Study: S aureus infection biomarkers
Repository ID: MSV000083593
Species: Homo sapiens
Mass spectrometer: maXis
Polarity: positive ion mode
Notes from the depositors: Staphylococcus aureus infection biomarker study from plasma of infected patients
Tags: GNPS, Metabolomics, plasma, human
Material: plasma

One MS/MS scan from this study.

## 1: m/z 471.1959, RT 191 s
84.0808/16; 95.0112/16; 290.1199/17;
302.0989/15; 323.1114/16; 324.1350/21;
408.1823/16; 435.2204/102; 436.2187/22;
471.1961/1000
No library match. Formula: undetermined. Neutral losses: HCl to 435.2204. By mass alone: 84.0808 C5H10N+. Possible markers: 84.0808 (lysine or pipecolate immonium).
